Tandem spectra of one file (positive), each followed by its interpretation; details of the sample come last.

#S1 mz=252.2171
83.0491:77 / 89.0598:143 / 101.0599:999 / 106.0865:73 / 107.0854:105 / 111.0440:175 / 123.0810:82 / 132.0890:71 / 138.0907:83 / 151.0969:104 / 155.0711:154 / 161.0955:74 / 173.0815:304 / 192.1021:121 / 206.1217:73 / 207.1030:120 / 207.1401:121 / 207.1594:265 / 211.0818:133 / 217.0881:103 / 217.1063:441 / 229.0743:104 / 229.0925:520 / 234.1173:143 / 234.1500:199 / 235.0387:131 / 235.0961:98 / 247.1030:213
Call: Likely formula C12H26O4 ([M+NH4]+, ion C12H30NO4+). Observed at 325 s.

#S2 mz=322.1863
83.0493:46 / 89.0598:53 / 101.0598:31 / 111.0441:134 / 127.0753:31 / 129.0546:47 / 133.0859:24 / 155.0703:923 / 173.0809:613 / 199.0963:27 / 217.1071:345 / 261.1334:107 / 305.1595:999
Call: [M+NH4]+ of C14H24O7; best candidate, uncertain: 1,4,7,10,13-pentaoxacyclononadecane-14,19-dione, O=C1CCCCC(=O)OCCOCCOCCOCCO1. (p = 0.53). Observed at 334 s.
Annotated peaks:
- m/z 83.0493 C5H7O+
- m/z 89.0598 C4H9O2+
- m/z 111.0441 C6H7O2+
- m/z 129.0546 C6H9O3+
- m/z 155.0703 C8H11O3+
- m/z 173.0809 C8H13O4+
- m/z 217.1071 C10H17O5+
- m/z 261.1334 C12H21O6+
- m/z 305.1595 C14H25O7+
Ranked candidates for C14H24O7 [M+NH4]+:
- 53% 1,4,7,10,13-pentaoxacyclononadecane-14,19-dione, O=C1CCCCC(=O)OCCOCCOCCOCCO1
- 47% none of these

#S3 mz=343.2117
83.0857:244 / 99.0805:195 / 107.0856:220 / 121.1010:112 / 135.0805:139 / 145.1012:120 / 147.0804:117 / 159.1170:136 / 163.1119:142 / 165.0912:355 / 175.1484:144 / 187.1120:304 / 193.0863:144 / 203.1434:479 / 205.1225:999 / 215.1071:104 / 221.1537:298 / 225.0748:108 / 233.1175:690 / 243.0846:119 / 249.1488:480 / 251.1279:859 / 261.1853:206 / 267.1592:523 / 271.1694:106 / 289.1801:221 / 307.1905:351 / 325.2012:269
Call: Best ion formula, uncertain: C18H31O6+. (p = 0.81). Observed at 349 s.
Annotated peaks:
- m/z 83.0857 C6H11+
- m/z 99.0805 C6H11O+
- m/z 107.0856 C8H11+
- m/z 121.1010 C9H13+
- m/z 135.0805 C9H11O+
- m/z 145.1012 C11H13+
- m/z 147.0804 C10H11O+
- m/z 159.1170 C12H15+
- m/z 163.1119 C11H15O+
- m/z 165.0912 C10H13O2+
- m/z 175.1484 C13H19+
- m/z 187.1120 C13H15O+
- m/z 221.1537 C14H21O2+
- m/z 249.1488 C15H21O3+
- m/z 261.1853 C17H25O2+
- m/z 267.1592 C15H23O4+
- m/z 271.1694 C18H23O2+
- m/z 289.1801 C18H25O3+
- m/z 307.1905 C18H27O4+
- m/z 325.2012 C18H29O5+

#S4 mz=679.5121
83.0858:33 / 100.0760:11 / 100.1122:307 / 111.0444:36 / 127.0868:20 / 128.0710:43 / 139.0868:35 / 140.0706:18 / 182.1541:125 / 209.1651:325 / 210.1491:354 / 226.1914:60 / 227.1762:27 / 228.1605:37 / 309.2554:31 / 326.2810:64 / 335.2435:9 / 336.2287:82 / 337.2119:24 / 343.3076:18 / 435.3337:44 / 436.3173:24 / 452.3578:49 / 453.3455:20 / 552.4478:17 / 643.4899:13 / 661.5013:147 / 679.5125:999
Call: Tentatively O=C1CCCCC(=O)NCCCCCCNC(=O)CCCCC(=O)NCCCCCCNC(=O)CCCCC(=O)NCCCCCCN1 or a related isomer (C36H66N6O6, [M+H]+). Class: Lactams. (p = 0.51). Observed at 328 s.
Annotated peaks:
- m/z 83.0858 C6H11+
- m/z 100.1122 C6H14N+
- m/z 111.0444 C6H7O2+
- m/z 127.0868 C6H11N2O+
- m/z 128.0710 C6H10NO2+
- m/z 139.0868 C7H11N2O+
- m/z 140.0706 C7H10NO2+
- m/z 182.1541 C11H20NO+
- m/z 209.1651 C12H21N2O+
- m/z 210.1491 C12H20NO2+
- m/z 226.1914 C12H24N3O+
- m/z 227.1762 C12H23N2O2+
- m/z 228.1605 C12H22NO3+
- m/z 326.2810 C18H36N3O2+
- m/z 336.2287 C18H30N3O3+
- m/z 337.2119 C18H29N2O4+
- m/z 343.3076 C18H39N4O2+
- m/z 435.3337 C24H43N4O3+
- m/z 436.3173 C24H42N3O4+
- m/z 552.4478 C30H58N5O4+
- m/z 661.5013 C36H65N6O5+
- m/z 679.5125 C36H67N6O6+ (precursor)
Ranked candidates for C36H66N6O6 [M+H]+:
- 35% O=C1CCCCC(=O)NCCCCCCNC(=O)CCCCC(=O)NCCCCCCNC(=O)CCCCC(=O)NCCCCCCN1
- 65% none of these

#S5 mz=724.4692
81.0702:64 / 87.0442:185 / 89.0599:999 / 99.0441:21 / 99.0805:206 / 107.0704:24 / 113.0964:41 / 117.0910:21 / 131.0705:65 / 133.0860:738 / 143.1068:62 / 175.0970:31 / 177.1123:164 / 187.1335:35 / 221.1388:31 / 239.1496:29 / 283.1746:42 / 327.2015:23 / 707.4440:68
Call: Likely formula C32H66O16 ([M+NH4]+, ion C32H70NO16+). Class: Organooxygen compounds. (p = 0.80). Observed at 346 s.
Annotated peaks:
- m/z 81.0702 C6H9+
- m/z 87.0442 C4H7O2+
- m/z 89.0599 C4H9O2+
- m/z 99.0805 C6H11O+
- m/z 113.0964 C7H13O+
- m/z 131.0705 C6H11O3+
- m/z 133.0860 C6H13O3+
- m/z 143.1068 C8H15O2+
- m/z 177.1123 C8H17O4+
- m/z 283.1746 C12H27O7+
- m/z 707.4440 C32H67O16+

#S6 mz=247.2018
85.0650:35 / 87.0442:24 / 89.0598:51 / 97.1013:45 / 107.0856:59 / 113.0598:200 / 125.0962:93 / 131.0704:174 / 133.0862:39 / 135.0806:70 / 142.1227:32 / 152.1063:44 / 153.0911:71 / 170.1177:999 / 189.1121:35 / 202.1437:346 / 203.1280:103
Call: Best ion formula, uncertain: C12H27N2O3+. Another ion of the same compound would help confirm this. (p = 0.84). Observed at 341 s.
Annotated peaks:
- m/z 97.1013 C7H13+
- m/z 107.0856 C8H11+
- m/z 113.0598 C6H9O2+
- m/z 125.0962 C8H13O+
- m/z 131.0704 C6H11O3+
- m/z 135.0806 C9H11O+
- m/z 152.1063 C9H14NO+
- m/z 170.1177 C9H16NO2+
- m/z 202.1437 C10H20NO3+

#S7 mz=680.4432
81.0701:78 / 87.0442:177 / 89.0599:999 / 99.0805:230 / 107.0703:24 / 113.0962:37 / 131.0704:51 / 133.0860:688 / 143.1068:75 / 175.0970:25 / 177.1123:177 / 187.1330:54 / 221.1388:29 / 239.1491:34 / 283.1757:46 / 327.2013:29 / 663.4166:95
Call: Tentatively OCCOCCOCCOCCOCCOCCOCCCCOCCOCCOCCOCCOCCOCCOCCO or a related isomer (C30H62O15, [M+NH4]+). (p = 0.52). Observed at 340 s.
Annotated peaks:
- m/z 81.0701 C6H9+
- m/z 87.0442 C4H7O2+
- m/z 89.0599 C4H9O2+
- m/z 99.0805 C6H11O+
- m/z 131.0704 C6H11O3+
- m/z 133.0860 C6H13O3+
- m/z 143.1068 C8H15O2+
- m/z 177.1123 C8H17O4+
- m/z 187.1330 C10H19O3+
- m/z 283.1757 C12H27O7+
- m/z 663.4166 C30H63O15+
Ranked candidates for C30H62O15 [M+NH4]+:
- 30% CCOCCOCCOCCOCCOCCOCCOCCOCCOCCOCCOCCOCCOCCOCCO
- 17% OCCOCCOCCOCCOCCOCCOCCCCOCCOCCOCCOCCOCCOCCOCCO
- 53% none of these

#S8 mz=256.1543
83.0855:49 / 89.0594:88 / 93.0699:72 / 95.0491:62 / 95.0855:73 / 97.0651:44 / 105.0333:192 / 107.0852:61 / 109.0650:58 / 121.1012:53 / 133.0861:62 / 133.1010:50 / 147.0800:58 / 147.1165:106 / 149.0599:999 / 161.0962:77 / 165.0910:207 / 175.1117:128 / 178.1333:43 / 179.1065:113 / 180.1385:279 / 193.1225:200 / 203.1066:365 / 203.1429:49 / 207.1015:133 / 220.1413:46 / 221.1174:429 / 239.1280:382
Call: Composition C13H22NO4+; not identified further. Class: Benzene and substituted derivatives. (p = 0.99). Observed at 351 s.
Annotated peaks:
- m/z 83.0855 C6H11+
- m/z 89.0594 C4H9O2+
- m/z 93.0699 C7H9+
- m/z 95.0491 C6H7O+
- m/z 95.0855 C7H11+
- m/z 97.0651 C6H9O+
- m/z 105.0333 C7H5O+
- m/z 107.0852 C8H11+
- m/z 109.0650 C7H9O+
- m/z 121.1012 C9H13+
- m/z 133.0861 C6H13O3+
- m/z 133.1010 C10H13+
- m/z 147.0800 C10H11O+
- m/z 147.1165 C11H15+
- m/z 161.0962 C11H13O+
- m/z 165.0910 C10H13O2+
- m/z 175.1117 C12H15O+
- m/z 179.1065 C11H15O2+
- m/z 180.1385 C11H18NO+
- m/z 193.1225 C12H17O2+
- m/z 203.1066 C13H15O2+
- m/z 207.1015 C12H15O3+
- m/z 221.1174 C13H17O3+
- m/z 239.1280 C13H19O4+

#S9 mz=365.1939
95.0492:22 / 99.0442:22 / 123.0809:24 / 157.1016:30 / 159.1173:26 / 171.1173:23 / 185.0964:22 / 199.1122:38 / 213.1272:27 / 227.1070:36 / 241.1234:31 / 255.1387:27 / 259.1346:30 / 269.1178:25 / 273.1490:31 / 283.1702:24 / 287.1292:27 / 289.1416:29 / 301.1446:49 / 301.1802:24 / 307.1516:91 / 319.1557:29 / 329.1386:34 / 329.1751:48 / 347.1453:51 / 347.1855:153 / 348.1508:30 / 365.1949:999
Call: Likely formula C18H30O6 ([M+Na]+, ion C18H30NaO6+). This scan alone may not settle the call. (p = 0.92). Observed at 349 s.
Annotated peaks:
- m/z 95.0492 C6H7O+
- m/z 99.0442 C5H7O2+
- m/z 123.0809 C8H11O+
- m/z 157.1016 C12H13+
- m/z 159.1173 C12H15+
- m/z 171.1173 C13H15+
- m/z 185.0964 C13H13O+
- m/z 199.1122 C14H15O+
- m/z 213.1272 C15H17O+
- m/z 227.1070 C15H15O2+
- m/z 241.1234 C16H17O2+
- m/z 255.1387 C17H19O2+
- m/z 273.1490 C17H21O3+
- m/z 289.1416 C15H22NaO4+
- m/z 307.1516 C15H24NaO5+
- m/z 365.1949 C18H30NaO6+ (precursor)

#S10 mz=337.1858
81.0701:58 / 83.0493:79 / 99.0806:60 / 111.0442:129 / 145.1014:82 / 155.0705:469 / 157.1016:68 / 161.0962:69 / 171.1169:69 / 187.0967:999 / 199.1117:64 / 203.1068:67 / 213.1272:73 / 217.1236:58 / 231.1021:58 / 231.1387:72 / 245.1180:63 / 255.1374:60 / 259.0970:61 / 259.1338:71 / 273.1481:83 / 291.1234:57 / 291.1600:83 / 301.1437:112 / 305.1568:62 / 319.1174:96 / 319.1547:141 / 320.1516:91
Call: Best ion formula, uncertain: C15H29O8+. (p = 0.53). Observed at 332 s.
Annotated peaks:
- m/z 81.0701 C6H9+
- m/z 83.0493 C5H7O+
- m/z 99.0806 C6H11O+
- m/z 111.0442 C6H7O2+
- m/z 145.1014 C11H13+
- m/z 155.0705 C8H11O3+
- m/z 157.1016 C12H13+
- m/z 161.0962 C11H13O+
- m/z 171.1169 C13H15+
- m/z 187.0967 C9H15O4+
- m/z 203.1068 C13H15O2+

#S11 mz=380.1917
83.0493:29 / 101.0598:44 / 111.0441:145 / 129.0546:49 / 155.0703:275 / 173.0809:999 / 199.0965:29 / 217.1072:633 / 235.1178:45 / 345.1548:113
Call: Likely O=C(O)CCCCC(=O)OCCOCCOC(=O)CCCCC(=O)O (C16H26O9, [M+NH4]+). (p = 0.79). Observed at 344 s.
Annotated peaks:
- m/z 101.0598 C5H9O2+ (piece *CCCCC(=O)O)
- m/z 111.0441 C6H7O2+
- m/z 129.0546 C6H9O3+ (piece *C(=O)CCCCC(=O)O)
- m/z 155.0703 C8H11O3+
- m/z 173.0809 C8H13O4+ (piece *CCOC(=O)CCCCC(=O)O)
- m/z 217.1072 C10H17O5+ (piece *CCOCCOC(=O)CCCCC(=O)O)
- m/z 235.1178 C10H19O6+ (piece *OCCOCCOC(=O)CCCCC(=O)O)
- m/z 345.1548 C16H25O8+
Ranked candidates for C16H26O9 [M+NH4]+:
- 79% O=C(O)CCCCC(=O)OCCOCCOC(=O)CCCCC(=O)O
- 21% none of these

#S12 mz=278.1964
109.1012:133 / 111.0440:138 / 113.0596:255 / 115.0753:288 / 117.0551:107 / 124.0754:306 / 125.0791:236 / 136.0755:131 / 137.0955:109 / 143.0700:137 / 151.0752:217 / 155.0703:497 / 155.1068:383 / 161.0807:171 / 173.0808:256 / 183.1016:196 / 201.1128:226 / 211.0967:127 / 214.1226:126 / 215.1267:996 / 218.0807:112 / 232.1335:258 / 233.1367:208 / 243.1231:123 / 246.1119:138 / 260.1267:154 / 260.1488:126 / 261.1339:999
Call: Composition C13H28NO5+; not identified further. This scan alone may not settle the call. Observed at 347 s.

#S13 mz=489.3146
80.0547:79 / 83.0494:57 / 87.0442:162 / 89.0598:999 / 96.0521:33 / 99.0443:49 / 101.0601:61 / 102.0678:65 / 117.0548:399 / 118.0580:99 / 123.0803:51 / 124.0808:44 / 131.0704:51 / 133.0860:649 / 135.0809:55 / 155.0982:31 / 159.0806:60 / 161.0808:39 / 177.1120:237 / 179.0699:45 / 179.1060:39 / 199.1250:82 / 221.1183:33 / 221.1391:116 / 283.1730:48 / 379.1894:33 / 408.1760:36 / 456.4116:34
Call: By mass alone: 135.0809 C9H11O+, 133.0860 C6H13O3+, 131.0704 C6H11O3+, 123.0803 C8H11O+, 117.0548 C5H9O3+, 101.0601 C5H9O2+, 89.0598 C4H9O2+, 87.0442 C4H7O2+, 83.0494 C5H7O+. Commonly read as 133.0860 (polyethylene glycol unit), 89.0598 (polyethylene glycol unit), though other structures fit. Formula: undetermined. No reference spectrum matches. Observed at 331 s.

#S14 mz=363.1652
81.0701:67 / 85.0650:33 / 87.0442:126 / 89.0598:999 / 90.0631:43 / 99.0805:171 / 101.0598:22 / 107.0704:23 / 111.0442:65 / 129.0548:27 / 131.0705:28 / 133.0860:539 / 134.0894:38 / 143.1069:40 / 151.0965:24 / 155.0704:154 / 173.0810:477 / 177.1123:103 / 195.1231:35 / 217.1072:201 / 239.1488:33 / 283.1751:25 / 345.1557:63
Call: [M+H]+ of C16H26O9; best candidate, uncertain: O=C(O)CCCCC(=O)OCCOCCOC(=O)CCCCC(=O)O. Class: Carboxylic acids and derivatives. (p = 0.56). Observed at 345 s.
Annotated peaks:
- m/z 81.0701 C6H9+
- m/z 87.0442 C4H7O2+
- m/z 89.0598 C4H9O2+
- m/z 99.0805 C6H11O+
- m/z 111.0442 C6H7O2+
- m/z 133.0860 C6H13O3+
- m/z 155.0704 C8H11O3+
- m/z 173.0810 C8H13O4+
- m/z 177.1123 C8H17O4+
- m/z 217.1072 C10H17O5+
Ranked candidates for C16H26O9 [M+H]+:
- 56% O=C(O)CCCCC(=O)OCCOCCOC(=O)CCCCC(=O)O
- 44% none of these

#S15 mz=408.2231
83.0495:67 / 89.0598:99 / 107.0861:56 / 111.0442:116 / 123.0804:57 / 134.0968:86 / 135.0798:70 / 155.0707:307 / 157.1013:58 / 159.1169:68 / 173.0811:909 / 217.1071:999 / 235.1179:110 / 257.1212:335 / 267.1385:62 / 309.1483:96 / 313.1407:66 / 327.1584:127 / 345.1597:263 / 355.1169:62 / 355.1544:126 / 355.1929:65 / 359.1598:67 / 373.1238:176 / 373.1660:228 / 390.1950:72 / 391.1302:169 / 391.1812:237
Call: Likely formula C18H30O9 ([M+NH4]+, ion C18H34NO9+). (p = 0.75). Observed at 344 s.
Annotated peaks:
- m/z 83.0495 C5H7O+
- m/z 89.0598 C4H9O2+
- m/z 107.0861 C8H11+
- m/z 111.0442 C6H7O2+
- m/z 123.0804 C8H11O+
- m/z 135.0798 C9H11O+
- m/z 155.0707 C8H11O3+
- m/z 157.1013 C12H13+
- m/z 159.1169 C12H15+
- m/z 173.0811 C8H13O4+
- m/z 217.1071 C10H17O5+
- m/z 235.1179 C10H19O6+

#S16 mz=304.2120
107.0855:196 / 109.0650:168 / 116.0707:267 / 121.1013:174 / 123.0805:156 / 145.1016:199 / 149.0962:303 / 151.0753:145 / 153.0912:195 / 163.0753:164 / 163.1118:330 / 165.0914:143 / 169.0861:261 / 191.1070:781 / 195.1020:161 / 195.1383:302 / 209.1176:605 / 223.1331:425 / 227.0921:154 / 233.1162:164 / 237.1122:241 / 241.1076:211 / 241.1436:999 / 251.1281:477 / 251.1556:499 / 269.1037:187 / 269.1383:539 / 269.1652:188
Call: Best ion formula, uncertain: C15H30NO5+. Another ion of the same compound would help confirm this. (p = 0.89). Observed at 332 s.
Annotated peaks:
- m/z 107.0855 C8H11+
- m/z 109.0650 C7H9O+
- m/z 116.0707 C5H10NO2+
- m/z 121.1013 C9H13+
- m/z 123.0805 C8H11O+
- m/z 145.1016 C11H13+
- m/z 149.0962 C10H13O+
- m/z 151.0753 C9H11O2+
- m/z 153.0912 C9H13O2+
- m/z 163.0753 C10H11O2+
- m/z 163.1118 C11H15O+
- m/z 165.0914 C10H13O2+
- m/z 191.1070 C12H15O2+
- m/z 195.1383 C12H19O2+
- m/z 209.1176 C12H17O3+
- m/z 223.1331 C13H19O3+
- m/z 241.1436 C13H21O4+

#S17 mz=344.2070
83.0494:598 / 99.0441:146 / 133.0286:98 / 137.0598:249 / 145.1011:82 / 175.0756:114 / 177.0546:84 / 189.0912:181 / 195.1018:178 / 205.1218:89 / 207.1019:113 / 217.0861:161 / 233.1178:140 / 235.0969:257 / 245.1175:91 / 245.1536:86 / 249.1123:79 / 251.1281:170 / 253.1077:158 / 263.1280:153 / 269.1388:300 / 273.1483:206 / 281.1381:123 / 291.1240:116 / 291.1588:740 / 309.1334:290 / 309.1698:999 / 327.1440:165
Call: Likely formula C17H26O6 ([M+NH4]+, ion C17H30NO6+). (p = 0.89). Observed at 325 s.
Annotated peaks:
- m/z 83.0494 C5H7O+
- m/z 99.0441 C5H7O2+
- m/z 133.0286 C8H5O2+
- m/z 137.0598 C8H9O2+
- m/z 145.1011 C11H13+
- m/z 175.0756 C11H11O2+
- m/z 177.0546 C10H9O3+
- m/z 189.0912 C12H13O2+
- m/z 195.1018 C11H15O3+
- m/z 233.1178 C14H17O3+
- m/z 245.1175 C15H17O3+
- m/z 245.1536 C16H21O2+
- m/z 249.1123 C14H17O4+
- m/z 251.1281 C14H19O4+
- m/z 263.1280 C15H19O4+
- m/z 269.1388 C14H21O5+
- m/z 273.1483 C17H21O3+
- m/z 281.1381 C15H21O5+
- m/z 291.1588 C17H23O4+
- m/z 309.1698 C17H25O5+

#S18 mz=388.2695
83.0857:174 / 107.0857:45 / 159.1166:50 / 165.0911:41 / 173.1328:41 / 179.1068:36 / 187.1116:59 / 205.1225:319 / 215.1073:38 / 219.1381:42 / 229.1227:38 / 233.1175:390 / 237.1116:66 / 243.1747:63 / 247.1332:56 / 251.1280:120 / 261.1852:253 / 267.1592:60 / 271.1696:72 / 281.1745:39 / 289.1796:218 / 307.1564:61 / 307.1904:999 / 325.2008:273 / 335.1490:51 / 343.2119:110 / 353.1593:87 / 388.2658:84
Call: Likely formula C20H34O6 ([M+NH4]+, ion C20H38NO6+). (p = 0.73). Observed at 345 s.
Annotated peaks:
- m/z 83.0857 C6H11+
- m/z 107.0857 C8H11+
- m/z 159.1166 C12H15+
- m/z 165.0911 C10H13O2+
- m/z 173.1328 C13H17+
- m/z 187.1116 C13H15O+
- m/z 205.1225 C13H17O2+
- m/z 243.1747 C17H23O+
- m/z 261.1852 C17H25O2+
- m/z 271.1696 C18H23O2+
- m/z 289.1796 C18H25O3+
- m/z 307.1904 C18H27O4+
- m/z 325.2008 C18H29O5+
- m/z 343.2119 C18H31O6+
- m/z 388.2658 C20H38NO6+ (precursor)

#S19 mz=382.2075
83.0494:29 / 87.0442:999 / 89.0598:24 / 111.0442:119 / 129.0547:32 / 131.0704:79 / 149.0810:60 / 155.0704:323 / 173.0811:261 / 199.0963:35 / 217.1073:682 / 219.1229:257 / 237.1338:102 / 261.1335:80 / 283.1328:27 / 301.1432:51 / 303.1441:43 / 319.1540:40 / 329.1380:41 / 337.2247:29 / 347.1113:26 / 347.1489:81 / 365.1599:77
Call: Likely formula C16H28O9 ([M+NH4]+, ion C16H32NO9+). (p = 0.87). Observed at 337 s.
Annotated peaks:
- m/z 87.0442 C4H7O2+
- m/z 111.0442 C6H7O2+
- m/z 131.0704 C6H11O3+
- m/z 149.0810 C6H13O4+
- m/z 155.0704 C8H11O3+
- m/z 173.0811 C8H13O4+
- m/z 217.1073 C10H17O5+
- m/z 219.1229 C10H19O5+
- m/z 237.1338 C10H21O6+
- m/z 261.1335 C12H21O6+
- m/z 303.1441 C14H23O7+

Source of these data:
Source given for the study: environmental samples
Acquired on: Q Exactive
Study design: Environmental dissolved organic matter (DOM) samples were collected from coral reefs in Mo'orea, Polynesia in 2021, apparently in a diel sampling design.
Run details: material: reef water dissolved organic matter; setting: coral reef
Study: Moorea2021 Diel PearlJam Recharge
Tags: Coral reefs, DOM
Accession: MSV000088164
